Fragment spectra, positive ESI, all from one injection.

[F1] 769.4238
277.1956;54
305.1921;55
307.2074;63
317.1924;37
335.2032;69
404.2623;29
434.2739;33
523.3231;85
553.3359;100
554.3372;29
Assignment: Not annotated. Eluted at 2.8 min.

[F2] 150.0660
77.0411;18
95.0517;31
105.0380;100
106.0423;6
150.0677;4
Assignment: Ion C7H8N3O+, likely [M+H]+ of C7H7N3O; structure open. Some main peaks are unassigned, so the spectrum may be mixed. Eluted at 2.8 min.

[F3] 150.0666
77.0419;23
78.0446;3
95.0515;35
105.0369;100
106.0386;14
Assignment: Ion C7H8N3O+, likely [M+H]+ of C7H7N3O; structure open. Some main peaks are unassigned, so the spectrum may be mixed. Eluted at 2.9 min.

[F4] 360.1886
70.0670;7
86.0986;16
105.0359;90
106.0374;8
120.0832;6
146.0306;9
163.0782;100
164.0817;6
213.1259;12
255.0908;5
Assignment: Tentative composition C19H26N3O4+. This ion alone may not settle the call. Some main peaks are unassigned, so the spectrum may be mixed. Eluted at 2.9 min.

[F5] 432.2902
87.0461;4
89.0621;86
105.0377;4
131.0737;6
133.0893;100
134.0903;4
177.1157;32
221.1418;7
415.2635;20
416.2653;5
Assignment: Tentative composition C24H38N3O4+. This scan alone may not settle the call. Estimated probability 0.68. Eluted at 3.0 min.
Assigned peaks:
- m/z 87.0461 C4H7O2+
- m/z 415.2635 C24H35N2O4+ (loss of NH3)

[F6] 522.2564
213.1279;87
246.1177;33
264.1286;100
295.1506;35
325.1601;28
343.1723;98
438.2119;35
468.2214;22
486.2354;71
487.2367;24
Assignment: Neutral losses: 2 H2O to 486.2354, 3 H2O to 468.2214. Candidate ion formulas, none certain: C27H40NO7S+ (score 0.11, explains 100%). Eluted at 3.0 min.

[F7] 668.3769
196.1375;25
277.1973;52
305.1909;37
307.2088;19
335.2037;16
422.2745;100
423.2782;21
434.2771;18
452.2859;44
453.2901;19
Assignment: Candidate ion formulas, none certain: C31H59NO12P+ (score 0.59, explains 96%). Top candidate: [M+H]+ of C31H58NO12P. Under C31H59NO12P+: fragments: 452.2859 C21H42NO9+, 434.2771 C21H40NO8+, 422.2745 C20H40NO8+, 277.1973 C21H25+. Eluted at 3.0 min.

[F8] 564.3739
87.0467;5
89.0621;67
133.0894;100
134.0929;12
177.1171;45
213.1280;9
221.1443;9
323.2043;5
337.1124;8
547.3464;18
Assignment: Tentative composition C28H54NO10+. This spectrum alone may not be enough to confirm it. Estimated probability 0.53. Eluted at 3.3 min.
Assigned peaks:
- m/z 213.1280 C15H17O+
- m/z 323.2043 C15H31O7+
- m/z 337.1124 C13H21O10+
- m/z 547.3464 C28H51O10+ (loss of NH3)

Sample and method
Species: Homo sapiens
MS platform: maXis
Preparation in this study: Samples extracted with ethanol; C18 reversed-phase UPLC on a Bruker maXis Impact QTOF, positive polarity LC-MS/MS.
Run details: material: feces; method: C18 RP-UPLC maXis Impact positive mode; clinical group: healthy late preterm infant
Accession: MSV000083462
